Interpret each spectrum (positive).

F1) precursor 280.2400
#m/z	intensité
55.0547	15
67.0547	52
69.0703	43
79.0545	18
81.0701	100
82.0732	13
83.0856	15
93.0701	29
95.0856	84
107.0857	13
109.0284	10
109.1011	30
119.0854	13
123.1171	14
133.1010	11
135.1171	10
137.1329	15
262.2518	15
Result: Fragments with one fitting formula: 137.1329 C10H17+, 135.1171 C10H15+, 133.1010 C10H13+, 123.1171 C9H15+, 119.0854 C9H11+, 109.1011 C8H13+, 107.0857 C8H11+, 95.0856 C7H11+, 93.0701 C7H9+, 83.0856 C6H11+, 81.0701 C6H9+, 79.0545 C6H7+, 69.0703 C5H9+, 67.0547 C5H7+, 55.0547 C4H7+. Formula: undetermined. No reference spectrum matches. Elutes at 5.6 min.

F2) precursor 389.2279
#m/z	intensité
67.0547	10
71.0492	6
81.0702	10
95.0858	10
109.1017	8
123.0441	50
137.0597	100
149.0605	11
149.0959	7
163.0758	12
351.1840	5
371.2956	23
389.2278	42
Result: Fragments with one fitting formula: 149.0959 C10H13O+, 123.0441 C7H7O2+, 109.1017 C8H13+, 95.0858 C7H11+, 81.0702 C6H9+, 71.0492 C4H7O+, 67.0547 C5H7+. Formula: undetermined. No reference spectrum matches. Elutes at 5.9 min.

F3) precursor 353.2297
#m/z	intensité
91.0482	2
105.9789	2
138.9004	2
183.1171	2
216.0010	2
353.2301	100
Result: Tentative composition C18H34NaO5+. This ion alone may not settle the call. Elutes at 6.1 min.

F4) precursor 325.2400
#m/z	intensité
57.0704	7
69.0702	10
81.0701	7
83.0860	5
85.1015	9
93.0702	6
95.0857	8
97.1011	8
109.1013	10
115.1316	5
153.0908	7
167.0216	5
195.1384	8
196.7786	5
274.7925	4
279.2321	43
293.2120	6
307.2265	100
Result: Fragments with one fitting formula: 109.1013 C8H13+, 97.1011 C7H13+, 95.0857 C7H11+, 93.0702 C7H9+, 85.1015 C6H13+, 83.0860 C6H11+, 81.0701 C6H9+, 69.0702 C5H9+, 57.0704 C4H9+. Formula: undetermined. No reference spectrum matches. Elutes at 6.3 min.

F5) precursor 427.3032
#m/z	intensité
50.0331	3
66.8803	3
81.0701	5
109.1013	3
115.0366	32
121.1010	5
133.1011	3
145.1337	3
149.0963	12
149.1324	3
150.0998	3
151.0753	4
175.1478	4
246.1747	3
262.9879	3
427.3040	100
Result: Tentative composition C22H44NaO6+. This scan alone may not settle the call. Elutes at 6.3 min.
Annotated peaks: m/z 81.0701 C6H9+ | m/z 109.1013 C8H13+ | m/z 115.0366 C3H8NaO3+ | m/z 121.1010 C9H13+ | m/z 133.1011 C10H13+ | m/z 149.0963 C10H13O+ | m/z 149.1324 C11H17+ | m/z 151.0753 C9H11O2+ | m/z 175.1478 C13H19+ | m/z 427.3040 C22H44NaO6+ precursor

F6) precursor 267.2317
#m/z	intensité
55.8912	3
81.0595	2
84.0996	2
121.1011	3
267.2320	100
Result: Tentatively Hydroprene, CCOC(=O)C=C(C)C=CCC(C)CCCC(C)C (C17H30O2, [M+H]+). Elutes at 6.5 min.

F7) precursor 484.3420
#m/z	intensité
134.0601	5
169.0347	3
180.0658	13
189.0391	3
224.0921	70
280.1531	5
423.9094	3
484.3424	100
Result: Tentative composition C30H46NO4+. Elutes at 6.6 min.
Annotated peaks: m/z 134.0601 C8H8NO+ | m/z 180.0658 C9H10NO3+ | m/z 224.0921 C11H14NO4+ | m/z 484.3424 C30H46NO4+ precursor

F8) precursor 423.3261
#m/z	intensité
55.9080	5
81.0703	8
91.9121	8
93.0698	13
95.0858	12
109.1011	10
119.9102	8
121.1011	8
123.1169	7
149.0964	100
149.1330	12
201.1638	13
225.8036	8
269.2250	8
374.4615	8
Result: Ion formula C29H43O2+; adduct and structure open. This scan alone may not settle the call. Elutes at 6.7 min.
Annotated peaks: m/z 81.0703 C6H9+ | m/z 93.0698 C7H9+ | m/z 95.0858 C7H11+ | m/z 109.1011 C8H13+ | m/z 121.1011 C9H13+ | m/z 123.1169 C9H15+ | m/z 149.0964 C10H13O+ | m/z 149.1330 C11H17+ | m/z 201.1638 C15H21+

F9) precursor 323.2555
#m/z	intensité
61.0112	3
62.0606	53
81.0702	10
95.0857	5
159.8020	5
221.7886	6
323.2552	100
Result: Fragments with one fitting formula: 95.0857 C7H11+, 81.0702 C6H9+, 62.0606 C2H8NO+. Formula: undetermined. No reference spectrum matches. Elutes at 7.0 min.

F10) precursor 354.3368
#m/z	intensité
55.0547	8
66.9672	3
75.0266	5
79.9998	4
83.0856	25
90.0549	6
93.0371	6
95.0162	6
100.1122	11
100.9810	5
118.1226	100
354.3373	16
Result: Ranked ion formulas (unconfirmed): C22H44NO2+ (score 0.75, explains 64%). Top candidate: [M+H]+ of C22H43NO2. If C22H44NO2+: main product ions: 118.1226 C6H16NO+, 100.1122 C6H14N+, 90.0549 C3H8NO2+, 83.0856 C6H11+, 55.0547 C4H7+. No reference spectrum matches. Elutes at 7.7 min.

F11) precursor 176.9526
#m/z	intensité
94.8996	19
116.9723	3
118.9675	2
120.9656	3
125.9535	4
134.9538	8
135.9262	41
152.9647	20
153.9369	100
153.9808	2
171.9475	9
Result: Likely inorganic or metal-containing ion. Elutes at 11.9 min.

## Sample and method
Sample origin: Mus musculus
Acquired on: Q Exactive
Study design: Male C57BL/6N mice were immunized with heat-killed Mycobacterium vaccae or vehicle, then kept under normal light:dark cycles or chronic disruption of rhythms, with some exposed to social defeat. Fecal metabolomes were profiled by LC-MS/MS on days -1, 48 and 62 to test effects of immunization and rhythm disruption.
Social defeat: SHC
Setting: chronic disruption of rhythms
Strain: C57BL/6N
Material: feces
Treatment: vehicle (borate-buffered saline)
Time: day -1
Method: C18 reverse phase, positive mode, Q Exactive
Latitude and longitude as deposited: 40.10 N, 107.25 W
Data set: ONR Primary - Stool
MassIVE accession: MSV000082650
